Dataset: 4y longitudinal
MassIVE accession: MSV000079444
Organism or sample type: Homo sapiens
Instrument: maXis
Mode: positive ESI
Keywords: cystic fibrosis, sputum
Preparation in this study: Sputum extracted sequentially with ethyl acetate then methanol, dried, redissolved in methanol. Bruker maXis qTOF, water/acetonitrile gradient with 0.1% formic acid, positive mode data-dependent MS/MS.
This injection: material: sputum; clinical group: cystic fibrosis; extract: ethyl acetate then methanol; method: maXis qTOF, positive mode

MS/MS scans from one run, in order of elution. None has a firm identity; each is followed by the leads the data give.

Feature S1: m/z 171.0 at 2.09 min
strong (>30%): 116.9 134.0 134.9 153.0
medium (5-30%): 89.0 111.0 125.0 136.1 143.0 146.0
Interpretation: Likely inorganic or metal-containing ion. Estimated probability 0.80.

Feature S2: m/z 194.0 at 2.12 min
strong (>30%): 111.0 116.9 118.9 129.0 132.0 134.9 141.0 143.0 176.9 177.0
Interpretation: Likely inorganic or metal-containing ion. Estimated probability 0.65.

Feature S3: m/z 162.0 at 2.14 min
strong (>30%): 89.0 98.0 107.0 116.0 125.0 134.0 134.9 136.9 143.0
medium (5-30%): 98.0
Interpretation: Likely inorganic or metal-containing ion. Estimated probability 0.80.

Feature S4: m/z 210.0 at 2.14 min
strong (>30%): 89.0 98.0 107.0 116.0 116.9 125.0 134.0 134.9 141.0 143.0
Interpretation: Likely inorganic or metal-containing ion. Estimated probability 0.65.

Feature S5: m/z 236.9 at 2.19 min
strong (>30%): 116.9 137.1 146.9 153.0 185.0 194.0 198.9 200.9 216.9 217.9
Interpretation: Likely inorganic or metal-containing ion. Estimated probability 0.65.

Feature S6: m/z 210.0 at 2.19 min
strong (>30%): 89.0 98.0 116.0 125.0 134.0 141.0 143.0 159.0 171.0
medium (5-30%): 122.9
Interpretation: Likely inorganic or metal-containing ion. Estimated probability 0.65.

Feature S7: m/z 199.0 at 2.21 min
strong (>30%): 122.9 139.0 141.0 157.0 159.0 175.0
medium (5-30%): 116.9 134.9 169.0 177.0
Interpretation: Likely inorganic or metal-containing ion. Estimated probability 0.80.

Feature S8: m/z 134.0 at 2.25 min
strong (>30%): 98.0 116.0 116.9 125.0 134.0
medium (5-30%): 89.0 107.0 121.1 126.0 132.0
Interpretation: Likely inorganic or metal-containing ion. Estimated probability 0.80.

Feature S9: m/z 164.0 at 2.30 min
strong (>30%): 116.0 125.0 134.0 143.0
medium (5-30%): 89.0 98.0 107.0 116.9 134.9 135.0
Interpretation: Likely inorganic or metal-containing ion. Estimated probability 0.80.

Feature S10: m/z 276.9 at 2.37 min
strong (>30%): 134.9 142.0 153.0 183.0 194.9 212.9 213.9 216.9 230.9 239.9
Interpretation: Likely inorganic or metal-containing ion. Estimated probability 0.65.

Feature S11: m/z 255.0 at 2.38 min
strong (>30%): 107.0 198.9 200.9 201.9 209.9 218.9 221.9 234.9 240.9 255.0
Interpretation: Likely inorganic or metal-containing ion. Estimated probability 0.65.

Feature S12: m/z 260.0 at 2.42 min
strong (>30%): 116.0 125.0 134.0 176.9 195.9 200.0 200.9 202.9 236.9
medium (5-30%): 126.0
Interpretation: Likely inorganic or metal-containing ion. Estimated probability 0.65.

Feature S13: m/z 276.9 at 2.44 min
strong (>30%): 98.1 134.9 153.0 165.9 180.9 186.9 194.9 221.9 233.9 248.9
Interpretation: Likely inorganic or metal-containing ion. Estimated probability 0.65.

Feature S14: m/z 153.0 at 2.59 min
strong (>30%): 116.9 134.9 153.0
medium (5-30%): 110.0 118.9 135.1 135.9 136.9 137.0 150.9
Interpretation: Likely inorganic or metal-containing ion. Estimated probability 0.80.

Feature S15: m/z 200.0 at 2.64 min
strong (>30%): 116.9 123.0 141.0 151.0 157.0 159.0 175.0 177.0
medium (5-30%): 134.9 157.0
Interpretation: Likely inorganic or metal-containing ion. Estimated probability 0.65.

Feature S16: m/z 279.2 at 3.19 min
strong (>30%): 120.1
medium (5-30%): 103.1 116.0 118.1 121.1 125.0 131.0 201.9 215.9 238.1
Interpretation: Ion formula probably C15H23N2O3+. A better scan would help confirm this.

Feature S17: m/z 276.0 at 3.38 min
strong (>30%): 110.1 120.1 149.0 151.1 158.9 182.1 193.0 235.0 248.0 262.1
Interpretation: Ion formula probably C10H11N3NaO3S+. This ion alone may not settle the call.

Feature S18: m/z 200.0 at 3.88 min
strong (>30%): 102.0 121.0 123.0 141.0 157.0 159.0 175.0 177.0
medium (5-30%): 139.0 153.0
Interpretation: Likely inorganic or metal-containing ion. Estimated probability 0.80.

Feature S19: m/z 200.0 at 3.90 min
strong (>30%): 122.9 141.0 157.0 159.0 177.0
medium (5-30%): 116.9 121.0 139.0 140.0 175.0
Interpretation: Likely inorganic or metal-containing ion. Estimated probability 0.80.

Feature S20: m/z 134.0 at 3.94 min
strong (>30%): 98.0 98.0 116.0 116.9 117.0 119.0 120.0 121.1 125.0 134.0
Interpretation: Likely inorganic or metal-containing ion. Estimated probability 0.65.

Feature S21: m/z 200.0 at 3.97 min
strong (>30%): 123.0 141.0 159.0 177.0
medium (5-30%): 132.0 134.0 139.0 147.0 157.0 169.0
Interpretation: Likely inorganic or metal-containing ion. Estimated probability 0.80.

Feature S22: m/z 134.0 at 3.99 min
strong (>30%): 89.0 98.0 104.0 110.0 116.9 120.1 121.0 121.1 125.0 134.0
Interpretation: Likely inorganic or metal-containing ion. A better scan would help confirm this. Estimated probability 0.75.

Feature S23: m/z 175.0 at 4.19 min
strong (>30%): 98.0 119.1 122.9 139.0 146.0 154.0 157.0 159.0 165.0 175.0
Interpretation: Likely inorganic or metal-containing ion. Estimated probability 0.65.

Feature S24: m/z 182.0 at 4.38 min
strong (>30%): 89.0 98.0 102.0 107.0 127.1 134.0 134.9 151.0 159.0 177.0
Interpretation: Likely inorganic or metal-containing ion. Estimated probability 0.65.

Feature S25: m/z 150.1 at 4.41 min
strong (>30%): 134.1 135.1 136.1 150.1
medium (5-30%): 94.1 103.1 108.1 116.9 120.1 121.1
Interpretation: Ion formula C10H16N+; adduct and structure open.

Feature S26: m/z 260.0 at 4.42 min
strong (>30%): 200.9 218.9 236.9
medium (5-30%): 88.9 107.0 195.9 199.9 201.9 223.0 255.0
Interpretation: Likely inorganic or metal-containing ion. Estimated probability 0.65.

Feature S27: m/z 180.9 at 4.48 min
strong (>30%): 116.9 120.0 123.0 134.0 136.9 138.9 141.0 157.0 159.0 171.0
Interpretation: Likely inorganic or metal-containing ion. Estimated probability 0.65.

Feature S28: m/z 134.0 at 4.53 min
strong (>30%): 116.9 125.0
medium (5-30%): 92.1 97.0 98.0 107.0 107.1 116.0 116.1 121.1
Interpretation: Likely inorganic or metal-containing ion. A better scan would help confirm this. Estimated probability 0.73.

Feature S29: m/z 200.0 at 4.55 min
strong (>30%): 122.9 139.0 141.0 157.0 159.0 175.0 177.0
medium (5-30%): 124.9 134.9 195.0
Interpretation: Likely inorganic or metal-containing ion. Estimated probability 0.80.

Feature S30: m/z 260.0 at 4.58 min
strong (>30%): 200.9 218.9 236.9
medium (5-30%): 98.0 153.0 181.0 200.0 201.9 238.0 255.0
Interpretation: Likely inorganic or metal-containing ion. Estimated probability 0.65.
